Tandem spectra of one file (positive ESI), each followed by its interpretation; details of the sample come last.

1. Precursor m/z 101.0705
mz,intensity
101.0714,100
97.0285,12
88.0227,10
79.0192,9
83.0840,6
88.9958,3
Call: Tentative composition C4H9N2O+. This scan alone may not settle the call. It comes off at 611 s.

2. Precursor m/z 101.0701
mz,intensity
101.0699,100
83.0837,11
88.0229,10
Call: Tentative composition C4H9N2O+. This scan alone may not settle the call. It comes off at 612 s.

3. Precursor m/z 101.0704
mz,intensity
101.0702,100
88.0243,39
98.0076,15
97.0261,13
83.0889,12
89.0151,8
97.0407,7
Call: Likely formula C4H8N2O ([M+H]+, ion C4H9N2O+). It comes off at 612 s.

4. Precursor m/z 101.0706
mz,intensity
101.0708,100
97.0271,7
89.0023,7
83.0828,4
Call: Tentative composition C4H9N2O+. This scan alone may not settle the call. It comes off at 613 s.

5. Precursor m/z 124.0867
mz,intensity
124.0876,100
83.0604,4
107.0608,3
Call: The ion is C6H10N3+. This scan alone may not settle the call. (p = 0.98). It comes off at 616 s.
Peaks:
  m/z 83.0604 C4H7N2+ (loss of C2H3N)
  m/z 107.0608 C6H7N2+ (loss of NH3)
  m/z 124.0876 C6H10N3+ (precursor)

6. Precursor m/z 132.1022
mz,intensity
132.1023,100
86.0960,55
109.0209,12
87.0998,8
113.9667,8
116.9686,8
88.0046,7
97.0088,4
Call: Likely formula C6H13NO2 ([M+H]+, ion C6H14NO2+). Likely class: Carboxylic acids and derivatives. This scan alone may not settle the call. (p = 0.93). It comes off at 620 s.
Peaks:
  m/z 86.0960 C5H12N+ (loss of CH2O2)
  m/z 132.1023 C6H14NO2+ (precursor)
Ranked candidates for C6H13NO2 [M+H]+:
  Leucine, CC(C)CC(N)C(=O)O 0.47
  Isoleucine, CCC(C)C(N)C(=O)O 0.06
  not listed 0.47

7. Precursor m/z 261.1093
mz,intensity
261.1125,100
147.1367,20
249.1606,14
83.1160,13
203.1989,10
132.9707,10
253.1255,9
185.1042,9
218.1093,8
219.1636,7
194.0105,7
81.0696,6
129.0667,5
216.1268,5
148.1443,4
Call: Neutral losses: C5H8O4 to 129.0667. Small ions: 147.1367 C8H19O2+. It comes off at 620 s.

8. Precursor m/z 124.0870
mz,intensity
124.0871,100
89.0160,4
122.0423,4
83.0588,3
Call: The ion is C6H10N3+. This scan alone may not settle the call. It comes off at 620 s.

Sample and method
Instrument: maXis
This injection: run type: blank
Data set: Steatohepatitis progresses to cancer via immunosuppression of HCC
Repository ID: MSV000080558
